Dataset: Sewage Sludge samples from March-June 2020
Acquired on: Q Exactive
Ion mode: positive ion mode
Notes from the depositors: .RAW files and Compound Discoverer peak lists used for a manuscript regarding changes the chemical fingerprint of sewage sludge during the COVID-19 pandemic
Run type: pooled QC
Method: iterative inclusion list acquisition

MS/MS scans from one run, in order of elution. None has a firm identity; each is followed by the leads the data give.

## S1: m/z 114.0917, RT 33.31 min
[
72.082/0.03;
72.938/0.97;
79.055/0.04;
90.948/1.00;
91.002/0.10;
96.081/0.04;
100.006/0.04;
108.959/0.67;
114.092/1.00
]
Tentative composition C6H12NO+. Much of the strong signal is not assigned to this ion.

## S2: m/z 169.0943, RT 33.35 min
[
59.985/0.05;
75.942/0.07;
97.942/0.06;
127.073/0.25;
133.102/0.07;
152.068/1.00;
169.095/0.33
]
Likely formula C4H8N8 ([M+H]+, ion C4H9N8+). Confidence 0.77.
Structure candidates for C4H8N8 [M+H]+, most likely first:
- 2-(4,6-diamino-1,3,5-triazin-2-yl)guanidine, NC(N)=Nc1nc(N)nc(N)n1 (46%)
- NC1=NNC2NNC(N)=NC2=N1 (5%)
- other (49%)

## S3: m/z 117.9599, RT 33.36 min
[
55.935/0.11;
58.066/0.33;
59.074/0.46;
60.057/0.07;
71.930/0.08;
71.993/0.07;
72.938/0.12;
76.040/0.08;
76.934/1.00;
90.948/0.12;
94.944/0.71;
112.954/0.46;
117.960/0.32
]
Reads as inorganic or metal-containing ion. Confidence 0.80.

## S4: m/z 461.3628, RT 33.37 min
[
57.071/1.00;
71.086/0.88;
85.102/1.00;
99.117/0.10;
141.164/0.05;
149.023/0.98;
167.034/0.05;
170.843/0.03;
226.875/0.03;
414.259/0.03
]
[M+H]+ of C29H48O4; a weak lead is CC(C)CCCCCCCCOC(=O)c1ccccc1C(=O)OCCCCCCCC(C)C or something close to it. Likely class: Benzene and substituted derivatives. Confidence 0.51.
Structure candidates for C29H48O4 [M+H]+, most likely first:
- CC(C)CCCCCCCCOC(=O)c1ccccc1C(=O)OCCCCCCCC(C)C (16%)
- 1-O-decyl 2-O-undecyl benzene-1,2-dicarboxylate, CCCCCCCCCCCOC(=O)c1ccccc1C(=O)OCCCCCCCCCC (8%)
- CC(C)CCCCCCCCCCOC(=O)c1ccccc1C(=O)OCCCCCC(C)C (5%)
- 1-O-decyl 2-O-(9-methyldecyl) benzene-1,2-dicarboxylate, CCCCCCCCCCOC(=O)c1ccccc1C(=O)OCCCCCCCCC(C)C (4%)
- 2-O-(8-methylnonyl) 1-O-undecyl benzene-1,2-dicarboxylate, CCCCCCCCCCCOC(=O)c1ccccc1C(=O)OCCCCCCCC(C)C (3%)
- other (64%)
Peaks:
- 57.071 C4H9+
- 71.086 C5H11+
- 85.102 C6H13+
- 99.117 C7H15+
- 141.164 C10H21+
- 149.023 C8H5O3+
- 167.034 C8H7O4+

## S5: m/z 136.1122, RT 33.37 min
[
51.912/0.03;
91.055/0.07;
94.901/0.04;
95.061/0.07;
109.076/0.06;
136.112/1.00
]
The ion is C9H14N+.

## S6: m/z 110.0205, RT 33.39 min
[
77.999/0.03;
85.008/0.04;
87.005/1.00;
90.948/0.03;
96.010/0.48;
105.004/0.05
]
Reads as magnesium adduct ion (MgC2H4N3O+). Confidence 0.92.

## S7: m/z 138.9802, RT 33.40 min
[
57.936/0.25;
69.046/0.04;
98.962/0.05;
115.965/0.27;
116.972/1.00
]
Reads as inorganic or metal-containing ion. Confidence 0.80.

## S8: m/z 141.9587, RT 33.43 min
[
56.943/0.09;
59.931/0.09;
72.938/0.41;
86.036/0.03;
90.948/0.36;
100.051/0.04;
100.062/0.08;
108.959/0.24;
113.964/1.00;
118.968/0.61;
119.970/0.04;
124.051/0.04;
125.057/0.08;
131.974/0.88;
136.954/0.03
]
Reads as inorganic or metal-containing ion. Confidence 0.80.

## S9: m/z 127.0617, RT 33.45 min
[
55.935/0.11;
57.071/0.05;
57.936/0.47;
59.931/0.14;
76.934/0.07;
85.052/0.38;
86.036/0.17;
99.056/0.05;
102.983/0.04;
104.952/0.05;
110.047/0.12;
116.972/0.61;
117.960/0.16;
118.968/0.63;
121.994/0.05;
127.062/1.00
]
Tentative composition C4H7N4O+.

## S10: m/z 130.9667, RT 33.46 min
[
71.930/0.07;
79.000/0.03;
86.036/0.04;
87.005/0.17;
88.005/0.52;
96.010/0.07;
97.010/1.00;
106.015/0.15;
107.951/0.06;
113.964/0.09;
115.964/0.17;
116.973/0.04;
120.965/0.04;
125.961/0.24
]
Reads as iron adduct ion (FeC2H5NO2+). This scan alone may not settle the call. Confidence 0.95.

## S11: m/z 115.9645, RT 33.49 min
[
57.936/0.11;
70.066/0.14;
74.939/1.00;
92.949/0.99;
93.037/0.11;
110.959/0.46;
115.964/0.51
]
Reads as inorganic or metal-containing ion. Confidence 0.80.

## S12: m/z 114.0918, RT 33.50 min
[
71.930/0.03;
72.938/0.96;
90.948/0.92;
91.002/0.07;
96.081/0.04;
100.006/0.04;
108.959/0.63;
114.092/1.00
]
Tentative composition C6H12NO+. Much of the strong signal is not assigned to this ion.

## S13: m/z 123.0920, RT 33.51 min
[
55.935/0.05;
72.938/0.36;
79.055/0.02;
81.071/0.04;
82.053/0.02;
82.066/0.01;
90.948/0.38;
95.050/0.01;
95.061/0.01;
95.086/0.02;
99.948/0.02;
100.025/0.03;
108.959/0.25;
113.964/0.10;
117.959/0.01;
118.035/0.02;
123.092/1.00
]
Reads as inorganic or metal-containing ion. This scan alone may not settle the call. Confidence 0.77.

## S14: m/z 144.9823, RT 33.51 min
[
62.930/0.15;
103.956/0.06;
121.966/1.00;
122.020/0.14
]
Reads as inorganic or metal-containing ion. Confidence 0.80.

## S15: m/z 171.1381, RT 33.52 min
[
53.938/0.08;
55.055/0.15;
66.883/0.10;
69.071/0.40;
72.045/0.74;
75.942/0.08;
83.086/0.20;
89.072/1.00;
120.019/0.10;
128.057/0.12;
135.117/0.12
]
Tentative composition C10H19O2+. The call may need more than this one scan.
